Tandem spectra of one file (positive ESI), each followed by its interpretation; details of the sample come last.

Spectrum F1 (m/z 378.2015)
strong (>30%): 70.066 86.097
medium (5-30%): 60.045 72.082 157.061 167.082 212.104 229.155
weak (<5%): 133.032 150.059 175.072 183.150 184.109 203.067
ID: Low-mass fragments fit 167.082 C8H11N2O2+, 157.061 C6H9N2O3+, 86.097 C5H12N+, 72.082 C4H10N+. Elutes at 8.2 min.

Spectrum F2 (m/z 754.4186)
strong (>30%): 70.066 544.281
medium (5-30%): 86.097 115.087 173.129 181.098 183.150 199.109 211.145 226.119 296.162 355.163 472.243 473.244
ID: Ion C35H60N7O9S+, likely [M+H]+ of C35H59N7O9S; structure open. Class: Polypeptides. Elutes at 8.2 min.
Peak assignments: 70.066 = C4H8N+; 86.097 = C5H12N+; 115.087 = C5H11N2O+; 173.129 = C8H17N2O2+; 181.098 = C9H13N2O2+; 183.150 = C10H19N2O+; 199.109 = C9H15N2O3+; 211.145 = C11H19N2O2+; 226.119 = C10H16N3O3+; 296.162 = C14H22N3O4+; 355.163 = C15H23N4O6+; 473.244 = C21H37N4O6S+

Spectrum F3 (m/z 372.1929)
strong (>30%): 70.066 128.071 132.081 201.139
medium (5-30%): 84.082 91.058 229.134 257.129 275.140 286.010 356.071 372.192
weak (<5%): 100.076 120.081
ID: Ion C20H26N3O4+, likely [M+H]+ of C20H25N3O4; structure open. Class: Carboxylic acids and derivatives. Elutes at 8.3 min.
Peak assignments: 70.066 = C4H8N+; 84.082 = C5H10N+; 100.076 = C5H10NO+; 120.081 = C8H10N+; 128.071 = C6H10NO2+; 132.081 = C9H10N+; 201.139 = C13H17N2+; 229.134 = C14H17N2O+; 257.129 = C15H17N2O2+; 275.140 = C15H19N2O3+ loss of C5H7NO; 372.192 = precursor
Structure candidates for C20H25N3O4 [M+H]+, most likely first: O=C(O)C1CCCN1C(=O)C(Cc1ccccc1)N1CN2CCCC2C1=O (in silico) 10%; not listed 90%

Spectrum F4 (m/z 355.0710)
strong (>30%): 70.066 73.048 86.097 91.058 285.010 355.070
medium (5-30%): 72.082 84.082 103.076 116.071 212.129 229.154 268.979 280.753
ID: Likely siloxane background ion. Possibly formed in the source. Elutes at 8.3 min.

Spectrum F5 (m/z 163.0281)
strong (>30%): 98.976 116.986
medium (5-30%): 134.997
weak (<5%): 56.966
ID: Likely inorganic or metal-containing ion. Elutes at 8.3 min.

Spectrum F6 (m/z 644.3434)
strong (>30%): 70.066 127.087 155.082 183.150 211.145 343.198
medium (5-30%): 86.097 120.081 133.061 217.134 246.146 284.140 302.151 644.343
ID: Ion C31H46N7O8+, likely [M+H]+ of C31H45N7O8; structure open. Class: Polypeptides. Elutes at 8.3 min.
Peak assignments: 70.066 = C4H8N+; 86.097 = C5H12N+; 120.081 = C8H10N+; 127.087 = C6H11N2O+; 133.061 = C4H9N2O3+; 155.082 = C7H11N2O2+; 183.150 = C10H19N2O+; 211.145 = C11H19N2O2+; 217.134 = C13H17N2O+; 246.146 = C10H20N3O4+; 284.140 = C16H18N3O2+; 302.151 = C16H20N3O3+; 343.198 = C15H27N4O5+; 644.343 = precursor

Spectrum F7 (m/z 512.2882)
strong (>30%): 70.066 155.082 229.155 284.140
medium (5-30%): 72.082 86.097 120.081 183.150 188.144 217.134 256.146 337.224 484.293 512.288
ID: Ion C27H38N5O5+, likely [M+H]+ of C27H37N5O5; structure open. Elutes at 8.3 min.
Peak assignments: 70.066 = C4H8N+; 72.082 = C4H10N+; 86.097 = C5H12N+; 120.081 = C8H10N+; 155.082 = C7H11N2O2+; 183.150 = C10H19N2O+; 188.144 = C13H18N+; 217.134 = C13H17N2O+; 229.155 = C11H21N2O3+; 256.146 = C15H18N3O+; 284.140 = C16H18N3O2+; 337.224 = C17H29N4O3+; 484.293 = C26H38N5O4+ loss of CO; 512.288 = precursor

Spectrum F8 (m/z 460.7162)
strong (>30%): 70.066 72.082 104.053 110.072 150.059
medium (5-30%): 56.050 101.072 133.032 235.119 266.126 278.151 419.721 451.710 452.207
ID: Low-mass fragments fit 110.072 C5H8N3+, 101.072 C4H9N2O+. Elutes at 8.3 min.

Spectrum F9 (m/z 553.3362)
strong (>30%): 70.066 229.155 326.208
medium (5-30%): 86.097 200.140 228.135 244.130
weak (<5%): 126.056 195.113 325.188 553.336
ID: Tentatively CCC(C)C(NC(=O)C(N)CC(N)=O)C(=O)N1CCCC1C(=O)N1CCCC1C(=O)NC(CC(C)C)C(=O)O or a related isomer (C26H44N6O7, [M+H]+). Class: Polypeptides. A better scan would help confirm this. Elutes at 8.3 min.
Peak assignments: 70.066 = C4H8N+; 86.097 = C5H12N+; 126.056 = C6H8NO2+; 195.113 = C10H15N2O2+; 200.140 = C9H18N3O2+; 228.135 = C10H18N3O3+; 229.155 = C11H21N2O3+; 244.130 = C10H18N3O4+; 325.188 = C15H25N4O4+; 326.208 = C16H28N3O4+; 553.336 = precursor
Structure candidates for C26H44N6O7 [M+H]+, most likely first: CCC(C)C(NC(=O)C(N)CC(N)=O)C(=O)N1CCCC1C(=O)N1CCCC1C(=O)NC(CC(C)C)C(=O)O 30%; CCC(C)C(NC(=O)C1CCCN1C(=O)C1CCCN1C(=O)C(NC(=O)C(N)CC(N)=O)C(C)CC)C(=O)O (in silico) 9%; not listed 61%

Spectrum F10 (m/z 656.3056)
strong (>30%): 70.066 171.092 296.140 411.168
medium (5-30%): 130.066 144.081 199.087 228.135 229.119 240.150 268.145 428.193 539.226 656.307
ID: Ion C31H42N7O9+, likely [M+H]+ of C31H41N7O9; structure open. Elutes at 8.3 min.
Peak assignments: 70.066 = C4H8N+; 130.066 = C9H8N+; 144.081 = C10H10N+; 171.092 = C11H11N2+; 199.087 = C12H11N2O+; 228.135 = C10H18N3O3+; 229.119 = C10H17N2O4+; 240.150 = C15H18N3+; 268.145 = C16H18N3O+; 296.140 = C17H18N3O2+; 539.226 = C26H31N6O7+; 656.307 = precursor
Structure candidates for C31H41N7O9 [M+H]+, most likely first: CC(C)C(NC(=O)C(CCC(N)=O)NC(=O)C(CC(=O)O)NC(=O)C1Cc2c([nH]c3ccccc23)CN1C(=O)C1CCCN1)C(=O)O (in silico) 11%; not listed 89%

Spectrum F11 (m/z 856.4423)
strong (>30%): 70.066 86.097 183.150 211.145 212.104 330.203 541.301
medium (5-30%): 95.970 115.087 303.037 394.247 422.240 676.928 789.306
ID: Ion formula probably C37H62N9O14+. Elutes at 8.3 min.
Peak assignments: 70.066 = C4H8N+; 86.097 = C5H12N+; 115.087 = C5H11N2O+; 183.150 = C10H19N2O+; 211.145 = C11H19N2O2+; 212.104 = C9H14N3O3+; 330.203 = C15H28N3O5+; 541.301 = C24H41N6O8+

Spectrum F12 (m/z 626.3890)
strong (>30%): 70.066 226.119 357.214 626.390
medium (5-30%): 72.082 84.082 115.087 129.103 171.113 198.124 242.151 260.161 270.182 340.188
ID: Low-mass fragments fit 171.113 C8H15N2O2+, 129.103 C6H13N2O+, 115.087 C5H11N2O+, 84.082 C5H10N+. Elutes at 8.3 min.

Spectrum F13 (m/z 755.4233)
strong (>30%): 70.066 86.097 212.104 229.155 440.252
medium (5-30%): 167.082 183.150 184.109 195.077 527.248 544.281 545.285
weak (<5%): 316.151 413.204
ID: Ion formula probably C35H60N7O9S+. The selected precursor is its M+1 isotope peak. Elutes at 8.3 min.

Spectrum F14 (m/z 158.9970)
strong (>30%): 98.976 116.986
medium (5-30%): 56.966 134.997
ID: Likely inorganic or metal-containing ion. Elutes at 8.4 min.

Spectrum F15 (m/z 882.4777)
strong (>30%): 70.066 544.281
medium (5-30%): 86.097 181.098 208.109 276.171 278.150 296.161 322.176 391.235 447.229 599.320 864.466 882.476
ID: Losses from the precursor: H2O to 864.466. Low-mass fragments fit 86.097 C5H12N+. Elutes at 8.4 min.

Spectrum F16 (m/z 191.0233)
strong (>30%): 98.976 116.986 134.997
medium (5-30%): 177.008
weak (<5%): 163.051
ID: Reads as calcium adduct ion (CaC5H11O5+). Elutes at 8.4 min.

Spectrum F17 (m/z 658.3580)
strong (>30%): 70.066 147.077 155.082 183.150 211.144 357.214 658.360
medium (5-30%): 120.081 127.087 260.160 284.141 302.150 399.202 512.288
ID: Ion C32H48N7O8+, likely [M+H]+ of C32H47N7O8; structure open. Class: Polypeptides. Elutes at 8.4 min.
Peak assignments: 70.066 = C4H8N+; 120.081 = C8H10N+; 127.087 = C6H11N2O+; 147.077 = C5H11N2O3+; 155.082 = C7H11N2O2+; 183.150 = C10H19N2O+; 211.144 = C11H19N2O2+; 284.141 = C16H18N3O2+; 302.150 = C16H20N3O3+; 399.202 = C20H31O8+; 512.288 = C27H38N5O5+; 658.360 = precursor

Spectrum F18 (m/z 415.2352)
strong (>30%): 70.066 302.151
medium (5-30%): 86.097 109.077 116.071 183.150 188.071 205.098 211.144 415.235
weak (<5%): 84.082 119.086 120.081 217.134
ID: Tentatively CCC(C)C(N)C(=O)N1CCCC1C(=O)NC(Cc1c[nH]c2ccccc12)C(=O)O or a related isomer (C22H30N4O4, [M+H]+). Class: Carboxylic acids and derivatives. Elutes at 8.4 min.
Peak assignments: 70.066 = C4H8N+; 86.097 = C5H12N+; 109.077 = C6H9N2+; 116.071 = C5H10NO2+; 183.150 = C10H19N2O+; 188.071 = C11H10NO2+; 205.098 = C11H13N2O2+; 211.144 = C11H19N2O2+; 302.151 = C16H20N3O3+; 415.235 = precursor
Structure candidates for C22H30N4O4 [M+H]+, most likely first: CC(C)CC(N)C(=O)N1CCCC1C(=O)NC(Cc1c[nH]c2ccccc12)C(=O)O 17%; CCC(C)C(N)C(=O)N1CCCC1C(=O)NC(Cc1c[nH]c2ccccc12)C(=O)O 6%; not listed 77%

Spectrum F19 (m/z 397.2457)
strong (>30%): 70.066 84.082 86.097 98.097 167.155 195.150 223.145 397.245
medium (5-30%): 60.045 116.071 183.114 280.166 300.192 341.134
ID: Ion formula probably C19H33N4O5+. Elutes at 8.4 min.
Peak assignments: 60.045 = C2H6NO+; 70.066 = C4H8N+; 84.082 = C5H10N+; 86.097 = C5H12N+; 98.097 = C6H12N+; 116.071 = C5H10NO2+; 167.155 = C10H19N2+; 183.114 = C9H15N2O2+; 195.150 = C11H19N2O+; 223.145 = C12H19N2O2+; 280.166 = C14H22N3O3+; 300.192 = C14H26N3O4+ loss of C5H7NO; 397.245 = precursor

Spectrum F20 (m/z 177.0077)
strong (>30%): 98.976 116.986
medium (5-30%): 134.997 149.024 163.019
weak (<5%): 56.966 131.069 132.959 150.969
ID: Reads as calcium adduct ion (CaC4H9O5+). Elutes at 8.4 min.

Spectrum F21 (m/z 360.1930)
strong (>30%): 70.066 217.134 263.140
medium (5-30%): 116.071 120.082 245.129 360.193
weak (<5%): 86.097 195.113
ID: Tentatively Pro-Phe-Pro, O=C(NC(Cc1ccccc1)C(=O)N1CCCC1C(=O)O)C1CCCN1 or a related isomer (C19H25N3O4, [M+H]+). Class: Polypeptides. Elutes at 8.4 min.
Peak assignments: 70.066 = C4H8N+; 86.097 = C5H12N+; 116.071 = C5H10NO2+; 120.082 = C8H10N+; 217.134 = C13H17N2O+; 245.129 = C14H17N2O2+; 263.140 = C14H19N2O3+ loss of C5H7NO; 360.193 = precursor
Structure candidates for C19H25N3O4 [M+H]+, most likely first: Pro-Phe-Pro, O=C(NC(Cc1ccccc1)C(=O)N1CCCC1C(=O)O)C1CCCN1 44%; Phe-Pro-Pro, NC(Cc1ccccc1)C(=O)N1CCCC1C(=O)N1CCCC1C(=O)O 5%; not listed 51%

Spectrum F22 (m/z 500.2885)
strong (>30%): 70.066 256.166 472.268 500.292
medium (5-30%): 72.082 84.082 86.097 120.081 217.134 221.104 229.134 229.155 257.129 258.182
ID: Ion formula probably C26H38N5O5+. Another ion of the same compound would help confirm this. Elutes at 8.4 min.
Peak assignments: 70.066 = C4H8N+; 72.082 = C4H10N+; 84.082 = C5H10N+; 86.097 = C5H12N+; 120.081 = C8H10N+; 217.134 = C13H17N2O+; 221.104 = C10H13N4O2+; 229.134 = C14H17N2O+; 229.155 = C11H21N2O3+; 256.166 = C12H22N3O3+; 257.129 = C15H17N2O2+; 258.182 = C12H24N3O3+; 500.292 = precursor

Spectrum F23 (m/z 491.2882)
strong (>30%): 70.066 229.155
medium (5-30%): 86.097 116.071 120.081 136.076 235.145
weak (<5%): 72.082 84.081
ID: Ion formula probably C25H39N4O6+. Elutes at 8.5 min.
Peak assignments: 70.066 = C4H8N+; 72.082 = C4H10N+; 84.081 = C5H10N+; 86.097 = C5H12N+; 116.071 = C5H10NO2+; 120.081 = C8H10N+; 136.076 = C8H10NO+; 229.155 = C11H21N2O3+; 235.145 = C13H19N2O2+

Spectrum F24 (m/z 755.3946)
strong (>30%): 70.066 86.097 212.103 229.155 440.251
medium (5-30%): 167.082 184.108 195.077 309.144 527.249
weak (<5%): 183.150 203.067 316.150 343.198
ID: Ion C33H55N8O12+, likely [M+H]+ of C33H54N8O12; structure open. Elutes at 8.5 min.
Peak assignments: 70.066 = C4H8N+; 86.097 = C5H12N+; 167.082 = C8H11N2O2+; 184.108 = C8H14N3O2+; 195.077 = C9H11N2O3+; 203.067 = C7H11N2O5+; 212.103 = C9H14N3O3+; 229.155 = C11H21N2O3+; 309.144 = C11H17N8O3+; 527.249 = C22H35N6O9+

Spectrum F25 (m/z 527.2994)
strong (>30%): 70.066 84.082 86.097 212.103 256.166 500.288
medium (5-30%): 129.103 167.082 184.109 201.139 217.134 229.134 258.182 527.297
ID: Losses from the precursor: HCN to 500.288. Low-mass fragments fit 167.082 C8H11N2O2+, 129.103 C6H13N2O+, 86.097 C5H12N+, 84.082 C5H10N+. Elutes at 8.5 min.

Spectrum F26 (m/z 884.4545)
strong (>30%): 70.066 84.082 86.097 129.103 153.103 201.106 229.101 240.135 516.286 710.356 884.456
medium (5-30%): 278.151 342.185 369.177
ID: Ion formula probably C42H62N9O12+. Another ion of the same compound would help confirm this. Elutes at 8.5 min.
Peak assignments: 70.066 = C4H8N+; 84.082 = C5H10N+; 86.097 = C5H12N+; 129.103 = C6H13N2O+; 153.103 = C8H13N2O+; 240.135 = C11H18N3O3+; 278.151 = C14H20N3O3+; 369.177 = C15H29O10+; 884.456 = precursor

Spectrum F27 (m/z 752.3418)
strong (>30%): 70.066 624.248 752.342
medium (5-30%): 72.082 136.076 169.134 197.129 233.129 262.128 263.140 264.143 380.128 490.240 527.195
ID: Ion formula probably C35H51N7NaO8S+. Another ion of the same compound would help confirm this. Elutes at 8.5 min.
Peak assignments: 70.066 = C4H8N+; 72.082 = C4H10N+; 136.076 = C8H10NO+; 169.134 = C9H17N2O+; 197.129 = C10H17N2O2+; 233.129 = C13H17N2O2+; 263.140 = C14H19N2O3+; 624.248 = C29H39N5NaO7S+; 752.342 = precursor

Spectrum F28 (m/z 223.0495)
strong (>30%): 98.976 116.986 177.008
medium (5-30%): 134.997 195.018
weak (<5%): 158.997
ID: Reads as calcium adduct ion (CaC6H15O6+). Elutes at 8.5 min.

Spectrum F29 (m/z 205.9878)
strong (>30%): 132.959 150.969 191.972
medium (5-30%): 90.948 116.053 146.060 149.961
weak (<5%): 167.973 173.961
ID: Likely inorganic or metal-containing ion. Elutes at 8.5 min.

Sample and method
Organism or sample type: Bacillus simplex
MS platform: Q Exactive
Preparation in this study: Strains cultured, extracted and analyzed by LC-MS/MS on a Q Exactive.
Strain: TAGEM15-70-B13
Dataset: Tiny Earth JGI strains Batch 1
Tags: Tiny Earth, JGI, Antibiotic Discovery
